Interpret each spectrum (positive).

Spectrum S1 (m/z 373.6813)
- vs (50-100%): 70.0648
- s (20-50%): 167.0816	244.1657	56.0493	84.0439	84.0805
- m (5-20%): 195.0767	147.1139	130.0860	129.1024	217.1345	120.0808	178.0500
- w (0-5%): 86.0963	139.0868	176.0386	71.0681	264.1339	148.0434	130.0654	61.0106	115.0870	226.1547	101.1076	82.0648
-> Fragments with one fitting formula: 167.0816 C8H11N2O2+, 70.0648 C4H8N+, 56.0493 C3H6N+. Often a marker: 70.0648 (proline immonium); isomers are possible. Observed at 7.6 min.

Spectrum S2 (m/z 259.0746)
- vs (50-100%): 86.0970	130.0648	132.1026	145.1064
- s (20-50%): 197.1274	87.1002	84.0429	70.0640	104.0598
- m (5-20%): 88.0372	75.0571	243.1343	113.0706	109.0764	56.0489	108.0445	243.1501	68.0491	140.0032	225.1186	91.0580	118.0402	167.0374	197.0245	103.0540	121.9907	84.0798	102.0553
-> Fragments with one fitting formula: 132.1026 C6H14NO2+, 130.0648 C9H8N+, 86.0970 C5H12N+. Often a marker: 130.0648 (indole methylene), 86.0970 (leucine or isoleucine immonium); isomers are possible. Formula candidates: C10H15N2O4S+ (41% of fragment height). Observed at 7.6 min.

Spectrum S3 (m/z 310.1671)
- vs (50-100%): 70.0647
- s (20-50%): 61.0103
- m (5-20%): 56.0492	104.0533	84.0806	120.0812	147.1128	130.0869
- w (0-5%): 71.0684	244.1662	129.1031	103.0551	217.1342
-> Fragments with one fitting formula: 84.0806 C5H10N+, 70.0647 C4H8N+, 56.0492 C3H6N+. Often a marker: 70.0647 (proline immonium); isomers are possible. Formula candidates: C13H28NO5S+ (72% of fragment height). Observed at 7.5 min.

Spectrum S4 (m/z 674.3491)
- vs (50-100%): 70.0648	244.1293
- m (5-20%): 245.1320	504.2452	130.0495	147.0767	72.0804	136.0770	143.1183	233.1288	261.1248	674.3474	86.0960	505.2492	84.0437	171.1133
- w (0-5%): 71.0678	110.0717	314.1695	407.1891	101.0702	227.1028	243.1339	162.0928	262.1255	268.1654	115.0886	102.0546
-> C30H49N7NaO9+; most likely C30H49N7O9 as [M+Na]+. No structure assigned. This ion alone may not settle the call. Confidence 0.81. Observed at 7.6 min.

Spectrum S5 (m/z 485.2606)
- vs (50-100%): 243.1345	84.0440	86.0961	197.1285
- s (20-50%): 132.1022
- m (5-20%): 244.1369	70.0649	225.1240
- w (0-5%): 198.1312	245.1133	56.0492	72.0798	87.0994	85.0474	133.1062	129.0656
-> Ion formula probably C22H37N4O8+. Class: Carboxylic acids and derivatives. Confidence 0.90. Observed at 7.6 min.

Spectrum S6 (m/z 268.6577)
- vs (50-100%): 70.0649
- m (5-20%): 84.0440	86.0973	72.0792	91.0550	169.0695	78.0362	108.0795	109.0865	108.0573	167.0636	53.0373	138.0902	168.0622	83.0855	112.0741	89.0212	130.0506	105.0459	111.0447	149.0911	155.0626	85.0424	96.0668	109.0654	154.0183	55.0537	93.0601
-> No confident match or formula. Observed at 7.4 min.

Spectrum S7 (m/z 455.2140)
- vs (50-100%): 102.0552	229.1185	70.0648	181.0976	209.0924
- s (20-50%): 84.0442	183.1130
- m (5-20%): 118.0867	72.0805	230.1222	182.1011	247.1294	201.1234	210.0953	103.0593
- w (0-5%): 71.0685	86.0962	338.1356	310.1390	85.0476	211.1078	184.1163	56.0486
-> C20H31N4O8+; most likely C20H30N4O8 as [M+H]+. No structure assigned. Class: Polypeptides. Confidence 0.87. Observed at 7.5 min.
Structure candidates for C20H32N4O9 [M+H-H2O]+, most likely first: CC(C)C(NC(=O)C(CCC(=O)O)NC(=O)C1CCCN1C(=O)C(N)CCC(=O)O)C(=O)O (in silico) 0.10; not listed 0.90

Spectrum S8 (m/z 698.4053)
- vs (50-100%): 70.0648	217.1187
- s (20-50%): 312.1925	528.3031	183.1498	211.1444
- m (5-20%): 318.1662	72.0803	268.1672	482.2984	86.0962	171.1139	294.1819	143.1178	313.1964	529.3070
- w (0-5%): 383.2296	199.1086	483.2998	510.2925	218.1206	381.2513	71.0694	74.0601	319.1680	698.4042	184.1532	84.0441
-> C32H56N7O10+; most likely C32H55N7O10 as [M+H]+. No structure assigned. Confidence 0.82. Observed at 7.5 min.

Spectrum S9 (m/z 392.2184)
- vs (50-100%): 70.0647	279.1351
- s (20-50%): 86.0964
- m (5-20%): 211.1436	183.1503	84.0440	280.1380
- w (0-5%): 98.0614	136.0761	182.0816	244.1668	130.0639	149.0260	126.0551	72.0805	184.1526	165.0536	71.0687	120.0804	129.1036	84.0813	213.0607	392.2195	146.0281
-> [M+H]+ of C20H29N3O5; a weak lead is Ile-Pro-Tyr, CCC(C)C(N)C(=O)N1CCCC1C(=O)NC(Cc1ccc(O)cc1)C(=O)O or something close to it. Class: Carboxylic acids and derivatives. Confidence 0.53. Observed at 7.5 min.
Structure candidates for C20H29N3O5 [M+H]+, most likely first: Ile-Pro-Tyr, CCC(C)C(N)C(=O)N1CCCC1C(=O)NC(Cc1ccc(O)cc1)C(=O)O 0.29; Leu-Pro-Tyr, CC(C)CC(N)C(=O)N1CCCC1C(=O)NC(Cc1ccc(O)cc1)C(=O)O 0.15; not listed 0.56

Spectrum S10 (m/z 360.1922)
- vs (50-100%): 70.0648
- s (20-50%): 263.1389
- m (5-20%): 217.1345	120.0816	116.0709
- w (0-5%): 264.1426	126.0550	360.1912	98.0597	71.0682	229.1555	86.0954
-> Likely Pro-Pro-Phe, O=C(O)C(Cc1ccccc1)NC(=O)C1CCCN1C(=O)C1CCCN1 or a close isomer (C19H25N3O4, [M+H]+). Class: Polypeptides. Confidence 0.72. Observed at 7.6 min.
Structure candidates for C19H25N3O4 [M+H]+, most likely first: Pro-Pro-Phe, O=C(O)C(Cc1ccccc1)NC(=O)C1CCCN1C(=O)C1CCCN1 0.72; not listed 0.28

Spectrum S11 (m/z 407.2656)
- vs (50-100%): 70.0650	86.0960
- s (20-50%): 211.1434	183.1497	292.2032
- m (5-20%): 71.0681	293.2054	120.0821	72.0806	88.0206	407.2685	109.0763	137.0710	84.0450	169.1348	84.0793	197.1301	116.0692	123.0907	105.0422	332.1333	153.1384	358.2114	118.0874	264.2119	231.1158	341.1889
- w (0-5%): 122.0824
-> Ion formula probably C21H35N4O4+. Class: Carboxylic acids and derivatives. Confidence 0.58. Observed at 7.5 min.

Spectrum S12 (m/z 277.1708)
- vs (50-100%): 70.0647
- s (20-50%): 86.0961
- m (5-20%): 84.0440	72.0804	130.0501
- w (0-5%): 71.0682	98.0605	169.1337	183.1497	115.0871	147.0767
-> Fragments with one fitting formula: 86.0961 C5H12N+, 84.0440 C4H6NO+, 70.0647 C4H8N+. Often a marker: 86.0961 (leucine or isoleucine immonium), 70.0647 (proline immonium); isomers are possible. Formula candidates: C19H21N2+ (51% of fragment height). Observed at 7.4 min.

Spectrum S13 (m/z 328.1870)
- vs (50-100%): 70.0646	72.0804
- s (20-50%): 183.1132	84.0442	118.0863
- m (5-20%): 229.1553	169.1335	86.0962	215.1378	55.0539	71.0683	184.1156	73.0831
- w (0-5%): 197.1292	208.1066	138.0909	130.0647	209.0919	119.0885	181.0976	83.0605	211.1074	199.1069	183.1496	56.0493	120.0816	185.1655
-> C15H26N3O5+; most likely C15H25N3O5 as [M+H]+. No structure assigned. Confidence 0.90. Observed at 7.6 min.
Structure candidates, most likely first: CC(C)C(NC(=O)C(NC(=O)C1CCC(=O)N1)C(C)C)C(=O)O as [M+H]+ (in silico) 0.16; Glu-Val-Val, CC(C)C(NC(=O)C(NC(=O)C(N)CCC(=O)O)C(C)C)C(=O)O as [M+H-H2O]+ 0.10; not listed 0.74

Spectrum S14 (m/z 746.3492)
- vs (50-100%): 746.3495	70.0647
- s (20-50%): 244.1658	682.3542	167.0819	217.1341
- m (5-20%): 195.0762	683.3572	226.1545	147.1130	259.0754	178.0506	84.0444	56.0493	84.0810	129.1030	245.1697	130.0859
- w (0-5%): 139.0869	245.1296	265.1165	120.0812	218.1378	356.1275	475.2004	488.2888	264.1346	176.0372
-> Fragments with one fitting formula: 167.0819 C8H11N2O2+, 147.1130 C6H15N2O2+, 70.0647 C4H8N+. Often a marker: 70.0647 (proline immonium); isomers are possible. Formula candidates: C37H52N3O13+ (97% of fragment height). Observed at 7.6 min.

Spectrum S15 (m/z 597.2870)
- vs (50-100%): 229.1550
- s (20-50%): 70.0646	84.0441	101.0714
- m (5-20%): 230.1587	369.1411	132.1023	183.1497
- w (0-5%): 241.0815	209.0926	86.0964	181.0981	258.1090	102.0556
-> C26H41N6O10+; most likely C26H40N6O10 as [M+H]+. No structure assigned. Confidence 0.82. Observed at 7.5 min.

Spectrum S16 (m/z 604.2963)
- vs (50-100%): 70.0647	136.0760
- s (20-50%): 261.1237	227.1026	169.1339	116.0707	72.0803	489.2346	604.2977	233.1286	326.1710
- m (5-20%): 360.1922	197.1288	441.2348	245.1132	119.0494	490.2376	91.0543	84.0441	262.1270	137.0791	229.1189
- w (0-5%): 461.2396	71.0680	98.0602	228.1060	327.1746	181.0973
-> Likely beta-casochemotide-1, CC(C)C(NC(=O)C1CCCN1C(=O)C(N)Cc1ccc(O)cc1)C(=O)NC(CCC(=O)O)C(=O)N1CCCC1C(=O)O or a close isomer (C29H41N5O9, [M+H]+). Class: Polypeptides. Confidence 0.76. Observed at 7.4 min.
Structure candidates for C29H41N5O9 [M+H]+, most likely first: beta-casochemotide-1, CC(C)C(NC(=O)C1CCCN1C(=O)C(N)Cc1ccc(O)cc1)C(=O)NC(CCC(=O)O)C(=O)N1CCCC1C(=O)O 0.76; not listed 0.24

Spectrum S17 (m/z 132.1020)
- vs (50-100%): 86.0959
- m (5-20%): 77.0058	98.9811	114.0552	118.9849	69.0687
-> Losses from the precursor: CH2O2 to 86.0959. [M+H]+ of C6H13NO2; a weak lead is Norleucine, CCCCC(N)C(=O)O or something close to it. Class: Carboxylic acids and derivatives. Confidence 0.52. Observed at 7.6 min.
Structure candidates for C6H13NO2 [M+H]+, most likely first: Norleucine, CCCCC(N)C(=O)O 0.52; Leucine, CC(C)CC(N)C(=O)O 0.13; Isoleucine, CCC(C)C(N)C(=O)O 0.03; not listed 0.32

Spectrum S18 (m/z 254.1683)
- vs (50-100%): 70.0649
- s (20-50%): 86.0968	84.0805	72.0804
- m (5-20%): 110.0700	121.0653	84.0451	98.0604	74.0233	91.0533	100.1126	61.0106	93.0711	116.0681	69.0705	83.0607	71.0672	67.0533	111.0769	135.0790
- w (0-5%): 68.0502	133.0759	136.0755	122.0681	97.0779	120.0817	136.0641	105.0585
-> Fragments with one fitting formula: 86.0968 C5H12N+, 84.0805 C5H10N+, 70.0649 C4H8N+. Often a marker: 86.0968 (leucine or isoleucine immonium), 84.0805 (lysine or pipecolate immonium), 70.0649 (proline immonium); isomers are possible. Formula candidates: C13H24N3S+ (53% of fragment height). Observed at 7.5 min.

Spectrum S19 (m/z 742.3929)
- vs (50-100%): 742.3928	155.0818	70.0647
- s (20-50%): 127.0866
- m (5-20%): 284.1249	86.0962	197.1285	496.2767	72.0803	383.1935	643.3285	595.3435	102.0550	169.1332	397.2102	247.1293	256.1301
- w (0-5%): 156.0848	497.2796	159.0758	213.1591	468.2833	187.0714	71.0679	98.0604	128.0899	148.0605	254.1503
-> Fragments with one fitting formula: 155.0818 C7H11N2O2+, 127.0866 C6H11N2O+, 70.0647 C4H8N+. Often a marker: 70.0647 (proline immonium); isomers are possible. Observed at 7.6 min.

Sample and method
Sample origin: Pseudomonas aeruginosa
Acquired on: timsTOF Pro
Preparation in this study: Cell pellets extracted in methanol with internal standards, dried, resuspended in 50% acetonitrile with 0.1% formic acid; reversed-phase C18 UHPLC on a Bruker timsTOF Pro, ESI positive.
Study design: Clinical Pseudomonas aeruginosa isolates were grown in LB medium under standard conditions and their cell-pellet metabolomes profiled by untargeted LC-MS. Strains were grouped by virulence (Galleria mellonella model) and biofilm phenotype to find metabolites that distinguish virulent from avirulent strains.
Material: bacterial cell pellet
Extract: methanol
Medium: LB medium
Time: grown to OD600 about 2
Method: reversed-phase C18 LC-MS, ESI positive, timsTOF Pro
Strain: isolate MHH17704
Study: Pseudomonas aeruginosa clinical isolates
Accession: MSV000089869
